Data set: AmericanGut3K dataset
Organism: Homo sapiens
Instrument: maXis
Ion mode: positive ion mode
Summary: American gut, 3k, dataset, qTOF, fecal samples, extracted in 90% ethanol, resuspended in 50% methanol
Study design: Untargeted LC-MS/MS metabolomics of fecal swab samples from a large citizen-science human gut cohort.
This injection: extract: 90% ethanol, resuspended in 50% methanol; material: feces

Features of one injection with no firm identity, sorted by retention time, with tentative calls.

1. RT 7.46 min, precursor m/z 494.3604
255.234|100
309.277|67 [C20H37O2+ (loss of C5H16NO4P)]
89.060|25
310.286|19
177.116|14
133.086|14
283.262|7 [C18H35O2+]
124.082|7
265.169|7
265.263|7
81.071|7 [C6H9+]
111.076|6
256.239|6
423.021|6
117.092|5 [C6H13O2+]
83.084|5
283.173|5
141.075|4
Interpretation: Ion formula probably C25H53NO6P+. Likely class: Glycerophospholipids. A better scan would help confirm this. Confidence 0.89.

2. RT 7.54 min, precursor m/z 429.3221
283.264|100 [C18H35O2+ (loss of C6H10O4)]
429.322|62 [C24H45O6+ (precursor)]
284.267|21
427.292|13
89.062|10
310.285|8
309.283|8
133.088|8
223.109|7
427.352|7
255.236|6
107.086|5 [C8H11+]
264.156|5
271.213|5
404.012|5
144.100|5
127.152|4
173.083|4
Interpretation: Ion formula probably C24H45O6+. A better scan would help confirm this. Confidence 0.81.

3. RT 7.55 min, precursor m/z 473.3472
283.263|100 [C18H35O2+ (loss of C8H14O5)]
473.354|23
284.271|19
471.320|15
470.307|11
309.284|8
89.062|7
255.236|7
285.271|6
429.320|5 [C24H45O6+ (loss of C2H4O)]
253.194|5 [C19H25+]
331.204|4
287.692|4
341.269|4 [C20H37O4+ (loss of C6H12O3)]
291.278|4
415.267|4 [C22H39O7+ (loss of C4H10)]
81.070|4
87.043|4
Interpretation: Ion formula probably C26H49O7+. Confidence 0.63.
Ranked candidates for C26H48O7 [M+H]+: bkos#36, CC1OC(OCCCCCCCCCCCCCCCCCC(=O)CC(=O)O)C(O)CC1O, p=0.07; bkas#36, CC(CCCCCCCCCCCCCCCC(=O)CC(=O)O)OC1OC(C)C(O)CC1O, p=0.06; CCCCCC(CCCCCCCCCC(=O)OC)OC1OC(C)C2OC(C)(C)OC2C1O, p=0.04; 6-[2-(2-hexadecanoyloxyethoxy)ethoxy]-6-oxohexanoic acid, CCCCCCCCCCCCCCCC(=O)OCCOCCOC(=O)CCCCC(=O)O (in silico), p=0.03; something else, p=0.80
